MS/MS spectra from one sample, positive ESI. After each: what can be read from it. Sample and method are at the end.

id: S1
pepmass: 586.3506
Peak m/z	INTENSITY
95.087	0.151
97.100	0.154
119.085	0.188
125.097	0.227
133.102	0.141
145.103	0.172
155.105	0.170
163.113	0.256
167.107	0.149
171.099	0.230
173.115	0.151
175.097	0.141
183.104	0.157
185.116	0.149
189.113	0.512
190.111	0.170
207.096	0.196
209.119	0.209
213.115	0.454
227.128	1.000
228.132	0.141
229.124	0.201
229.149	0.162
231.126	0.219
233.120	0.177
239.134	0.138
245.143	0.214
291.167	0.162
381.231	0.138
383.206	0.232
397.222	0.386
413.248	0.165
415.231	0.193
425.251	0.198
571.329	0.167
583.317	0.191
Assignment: By mass alone: 133.102 C10H13+, 125.097 C8H13O+, 119.085 C9H11+, 97.100 C7H13+. tR 324 s.

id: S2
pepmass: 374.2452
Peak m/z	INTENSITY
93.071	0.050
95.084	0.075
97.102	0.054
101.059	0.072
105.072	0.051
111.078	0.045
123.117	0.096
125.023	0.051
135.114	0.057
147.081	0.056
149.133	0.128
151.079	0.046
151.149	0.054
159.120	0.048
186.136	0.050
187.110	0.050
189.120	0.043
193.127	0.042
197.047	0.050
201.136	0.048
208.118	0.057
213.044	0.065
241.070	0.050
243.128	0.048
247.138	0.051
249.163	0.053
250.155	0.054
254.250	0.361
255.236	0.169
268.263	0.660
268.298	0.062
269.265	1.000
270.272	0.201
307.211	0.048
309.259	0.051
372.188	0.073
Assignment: By mass alone: 151.149 C11H19+, 149.133 C11H17+, 123.117 C9H15+. tR 331 s.

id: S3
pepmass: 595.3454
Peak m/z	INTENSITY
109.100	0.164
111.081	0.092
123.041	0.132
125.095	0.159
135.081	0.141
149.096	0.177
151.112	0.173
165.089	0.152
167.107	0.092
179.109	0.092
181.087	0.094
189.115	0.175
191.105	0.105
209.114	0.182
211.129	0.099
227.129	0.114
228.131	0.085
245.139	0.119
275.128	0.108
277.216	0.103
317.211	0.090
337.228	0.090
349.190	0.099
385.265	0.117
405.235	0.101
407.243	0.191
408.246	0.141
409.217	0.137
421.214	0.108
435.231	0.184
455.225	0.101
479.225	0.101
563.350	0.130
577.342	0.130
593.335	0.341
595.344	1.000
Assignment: By mass alone: 151.112 C10H15O+, 149.096 C10H13O+, 135.081 C9H11O+, 111.081 C7H11O+. tR 333 s.

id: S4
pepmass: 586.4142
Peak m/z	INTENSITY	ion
95.084	0.098
97.100	0.186
107.083	0.109
112.085	0.097
119.083	0.083
125.096	0.247	C8H13O+
126.096	0.091
149.095	0.091
167.105	0.092
171.103	0.168	C12H13N+•
173.095	0.088	C12H13O+
173.118	0.089	C9H17O3+
175.098	0.082
189.113	0.586	C9H17O4+
197.117	0.103	C11H17O3+
199.169	1.000	C12H23O2+
200.175	0.176
214.123	0.083	C14H16NO+
227.128	0.793	C12H19O4+
247.169	0.091	C16H23O2+
273.183	0.080
283.151	0.097
309.205	0.091	C18H29O4+
347.227	0.079
381.234	0.161
383.206	0.115
397.222	0.220
398.226	0.115
399.235	0.348
401.223	0.094
415.232	0.167
416.236	0.083
534.305	0.126
551.316	0.134
569.327	0.192
583.325	0.079
Assignment: Tentatively CCCCCCCCCC(=O)OCCOCCOCCOCCOCCOCCOCCOCCOCCO (C28H56O11, [M+NH4]+). A better scan would help confirm this. tR 337 s.
Candidates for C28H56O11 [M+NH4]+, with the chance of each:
  CCCCCCCCCC(=O)OCCOCCOCCOCCOCCOCCOCCOCCOCCO: 69%
  not listed: 31%

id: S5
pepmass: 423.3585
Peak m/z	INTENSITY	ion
79.056	0.024
81.070	0.036
93.069	0.033
95.088	0.024
96.087	0.021
97.063	0.022
107.085	0.036
109.100	0.040
121.097	0.034
123.117	0.023
129.092	0.027
143.086	0.021
143.118	0.024
147.047	0.022
157.100	0.028
178.072	0.032
189.057	0.023
191.061	0.022
195.098	0.022
198.992	0.023
202.996	0.021
227.147	0.022
229.938	0.022
236.201	0.021
241.185	0.025
244.180	0.021
259.213	0.022
265.123	0.025
301.178	0.022
320.212	0.028
320.295	1.000	C21H38NO+
321.299	0.337
321.353	0.021
322.303	0.049
341.266	0.130
342.268	0.040
Assignment: Tentatively CCCCCC=CCC=CCCCCCCCC(=O)NCCC[N+](C)(C)CC(=O)[O-] or a related isomer (C25H46N2O3, [M+H]+). A better scan would help confirm this. tR 349 s.
Candidates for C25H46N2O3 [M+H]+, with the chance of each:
  CCCCCC=CCC=CCCCCCCCC(=O)NCCC[N+](C)(C)CC(=O)[O-]: 60%
  not listed: 40%

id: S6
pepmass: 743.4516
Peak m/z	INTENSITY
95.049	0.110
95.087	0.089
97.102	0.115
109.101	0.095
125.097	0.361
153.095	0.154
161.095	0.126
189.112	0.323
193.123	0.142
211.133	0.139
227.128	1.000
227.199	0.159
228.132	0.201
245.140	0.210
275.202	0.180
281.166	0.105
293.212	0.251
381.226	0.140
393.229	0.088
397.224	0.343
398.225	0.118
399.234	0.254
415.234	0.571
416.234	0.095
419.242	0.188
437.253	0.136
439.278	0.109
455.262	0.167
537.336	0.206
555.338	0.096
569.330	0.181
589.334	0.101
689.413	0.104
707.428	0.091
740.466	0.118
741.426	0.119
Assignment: By mass alone: 125.097 C8H13O+, 109.101 C8H13+, 97.102 C7H13+. tR 350 s.

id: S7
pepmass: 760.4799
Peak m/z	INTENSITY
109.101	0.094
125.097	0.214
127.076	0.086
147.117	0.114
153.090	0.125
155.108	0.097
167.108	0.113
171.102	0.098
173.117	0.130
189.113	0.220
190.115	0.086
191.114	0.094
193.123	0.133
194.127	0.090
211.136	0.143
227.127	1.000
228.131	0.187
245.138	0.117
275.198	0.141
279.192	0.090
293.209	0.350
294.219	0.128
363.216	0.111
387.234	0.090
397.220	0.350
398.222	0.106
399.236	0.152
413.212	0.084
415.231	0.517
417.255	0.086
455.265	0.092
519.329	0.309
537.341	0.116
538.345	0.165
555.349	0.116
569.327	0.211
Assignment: By mass alone: 155.108 C9H15O2+, 147.117 C11H15+, 127.076 C7H11O2+, 125.097 C8H13O+, 109.101 C8H13+. tR 350 s.

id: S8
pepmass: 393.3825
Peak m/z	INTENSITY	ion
81.036	0.058
95.086	0.067	C7H11+
105.071	0.077	C8H9+
112.019	0.069
123.082	0.062
130.074	0.051
133.101	0.036
135.080	0.055	C9H11O+
147.121	0.048
149.073	0.077
151.137	0.051
152.113	0.051
157.102	0.067	C12H13+
165.163	0.070
185.131	0.045	C14H17+
190.165	0.051
190.954	0.082
194.095	0.055
212.069	0.051
217.069	0.060
245.068	0.045
245.144	0.053
247.170	0.041
251.079	0.063
269.083	0.057
320.294	1.000	C21H38NO+ (C4H11N lost)
321.254	0.039
321.297	0.214
322.304	0.082
323.268	0.058
387.167	0.055
391.197	0.034
Assignment: Tentative composition C25H49N2O+. A better scan would help confirm this. tR 360 s.
Candidates, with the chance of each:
  CCCCCC=CCC=CCCCCCCCC(=O)NCCC[N+](C)(C)CC as [M]+: 10%
  N-[3-(butylamino)propyl]octadeca-9,12-dienamide, CCCCCC=CCC=CCCCCCCCC(=O)NCCCNCCCC as [M+H]+: 5%
  not listed: 85%

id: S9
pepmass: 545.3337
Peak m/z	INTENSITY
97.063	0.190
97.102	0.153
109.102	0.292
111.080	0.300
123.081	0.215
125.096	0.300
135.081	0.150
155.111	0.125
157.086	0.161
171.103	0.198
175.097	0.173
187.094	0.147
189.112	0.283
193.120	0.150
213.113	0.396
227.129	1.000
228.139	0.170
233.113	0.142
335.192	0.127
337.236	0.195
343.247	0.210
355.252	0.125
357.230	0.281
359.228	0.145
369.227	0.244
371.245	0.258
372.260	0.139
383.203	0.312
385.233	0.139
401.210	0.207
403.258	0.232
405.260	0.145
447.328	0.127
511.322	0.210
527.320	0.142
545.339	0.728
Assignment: Candidate ion formulas, none certain: C29H45N4O6+, score 0.24. By mass alone: 157.086 C8H13O3+, 135.081 C9H11O+, 123.081 C8H11O+, 109.102 C8H13+, 97.102 C7H13+. tR 369 s.

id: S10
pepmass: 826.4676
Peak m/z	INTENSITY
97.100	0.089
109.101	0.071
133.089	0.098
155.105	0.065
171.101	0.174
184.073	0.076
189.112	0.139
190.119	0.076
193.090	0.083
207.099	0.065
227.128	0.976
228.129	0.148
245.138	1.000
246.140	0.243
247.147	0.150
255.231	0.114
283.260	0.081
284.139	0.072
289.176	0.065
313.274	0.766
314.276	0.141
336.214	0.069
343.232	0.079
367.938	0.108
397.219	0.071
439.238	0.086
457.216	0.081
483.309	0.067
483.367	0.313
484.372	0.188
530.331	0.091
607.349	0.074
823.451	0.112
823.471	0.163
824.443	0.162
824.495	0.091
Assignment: By mass alone: 109.101 C8H13+, 97.100 C7H13+. tR 377 s.

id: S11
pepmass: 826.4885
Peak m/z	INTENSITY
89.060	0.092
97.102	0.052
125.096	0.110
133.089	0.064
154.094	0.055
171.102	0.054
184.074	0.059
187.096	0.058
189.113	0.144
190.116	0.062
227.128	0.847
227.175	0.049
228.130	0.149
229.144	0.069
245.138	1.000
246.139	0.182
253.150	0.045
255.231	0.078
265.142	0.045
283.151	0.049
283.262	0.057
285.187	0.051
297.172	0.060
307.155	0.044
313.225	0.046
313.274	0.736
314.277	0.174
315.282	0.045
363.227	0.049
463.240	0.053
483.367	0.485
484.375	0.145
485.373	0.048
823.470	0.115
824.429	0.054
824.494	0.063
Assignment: By mass alone: 97.102 C7H13+, 89.060 C4H9O2+. tR 378 s.

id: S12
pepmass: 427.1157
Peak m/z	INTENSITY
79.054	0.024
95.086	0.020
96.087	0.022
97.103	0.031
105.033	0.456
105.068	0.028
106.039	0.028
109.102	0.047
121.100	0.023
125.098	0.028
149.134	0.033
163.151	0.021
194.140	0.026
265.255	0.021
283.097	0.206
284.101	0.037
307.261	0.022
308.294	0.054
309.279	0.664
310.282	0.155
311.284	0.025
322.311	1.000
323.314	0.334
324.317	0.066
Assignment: Tentative composition C24H20NaO6+. Some main peaks are unassigned, so the spectrum may be mixed. tR 382 s.

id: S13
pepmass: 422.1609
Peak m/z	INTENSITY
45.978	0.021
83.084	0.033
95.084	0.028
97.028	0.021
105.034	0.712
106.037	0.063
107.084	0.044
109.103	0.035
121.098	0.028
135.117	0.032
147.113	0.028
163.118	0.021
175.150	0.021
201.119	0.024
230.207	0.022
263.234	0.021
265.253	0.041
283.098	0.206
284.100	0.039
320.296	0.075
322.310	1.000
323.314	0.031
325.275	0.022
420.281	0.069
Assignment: Ion C24H24NO6+, likely [M+NH4]+ of C24H20O6; structure open. Some main peaks are unassigned, so the spectrum may be mixed. tR 382 s.

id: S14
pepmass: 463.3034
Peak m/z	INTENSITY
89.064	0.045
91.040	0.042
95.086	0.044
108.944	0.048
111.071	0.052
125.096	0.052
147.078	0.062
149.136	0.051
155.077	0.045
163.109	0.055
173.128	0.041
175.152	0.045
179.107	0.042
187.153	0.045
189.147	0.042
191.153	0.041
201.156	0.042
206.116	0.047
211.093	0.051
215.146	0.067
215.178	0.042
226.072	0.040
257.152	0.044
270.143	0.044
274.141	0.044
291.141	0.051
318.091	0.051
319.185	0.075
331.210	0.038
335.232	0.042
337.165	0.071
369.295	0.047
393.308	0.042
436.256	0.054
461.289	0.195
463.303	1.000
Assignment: Tentative composition C25H44NaO6+. This ion alone may not settle the call. tR 385 s.

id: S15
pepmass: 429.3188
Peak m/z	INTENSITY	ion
89.062	0.028
93.072	0.037
95.086	0.091	C7H11+
105.071	0.030
107.088	0.074
109.121	0.027
117.088	0.028
119.086	0.029
121.103	0.041
125.096	0.064	C8H13O+
133.085	0.065
135.115	0.033
139.078	0.032
144.099	0.033
149.129	0.045
157.090	0.028
160.121	0.027
177.162	0.029
181.130	0.027
191.089	0.027
194.096	0.028
199.145	0.034
202.174	0.030
211.160	0.030
253.195	0.040
285.261	0.028
301.299	0.036
308.297	0.039
309.279	1.000	C20H37O2+
310.282	0.264
311.293	0.166	C20H39O2+
312.298	0.041
329.327	0.028
378.215	0.028
411.368	0.040
429.318	0.833	C22H46NaO6+ precursor
Assignment: Tentatively Laureth-5, CCCCCCCCCCCCOCCOCCOCCOCCOCCO or a related isomer (C22H46O6, [M+Na]+). Likely class: Organooxygen compounds. This ion alone may not settle the call. tR 397 s.

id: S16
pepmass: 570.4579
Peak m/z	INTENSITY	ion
89.059	0.404	C4H9O2+
95.047	0.087
95.087	0.126	C7H11+
97.103	0.095
113.132	0.090	C8H17+
117.088	0.139
123.115	0.139
125.132	0.077	C9H17+
131.069	0.093
133.086	0.583	C6H13O3+
134.089	0.086
138.100	0.090
141.162	0.074
163.111	0.068	C11H15O+
166.088	0.112
177.113	0.289
183.209	0.073
189.116	0.086
221.138	0.145	C10H21O5+
227.131	0.141
255.229	0.145
271.262	0.062	C17H35O2+
283.263	1.000	C18H35O2+
284.264	0.320
285.271	0.093
327.203	0.118	C14H31O8+
343.241	0.074
349.191	0.065
355.267	0.062
371.229	0.145	C16H35O9+
377.214	0.111
425.247	0.089
510.403	0.077	C26H56NO8+ (C3H8O lost)
553.429	0.209	C29H61O9+ (NH3 lost)
554.436	0.077
570.455	0.089	C29H64NO9+ precursor
Assignment: Tentative composition C29H64NO9+. Likely class: Organooxygen compounds. tR 398 s.
Candidates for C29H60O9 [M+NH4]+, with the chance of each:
  CCCCCCCCCCCCCOCCOCCOCCOCCOCCOCCOCCOCCO: 19%
  CC(C)CCCCCCCCCCOCCOCCOCCOCCOCCOCCOCCOCCO: 4%
  not listed: 77%

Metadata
Source: Homo sapiens
Acquired on: maXis
Sample: method: reverse phase C18, ESI positive, maXis Impact HD; material: hand skin swab; treatment: immunosuppressant therapy after organ transplant; time: lab visit; clinical group: transplant recipients, chronic illness; side: Right; extract: methanol 100%
Study: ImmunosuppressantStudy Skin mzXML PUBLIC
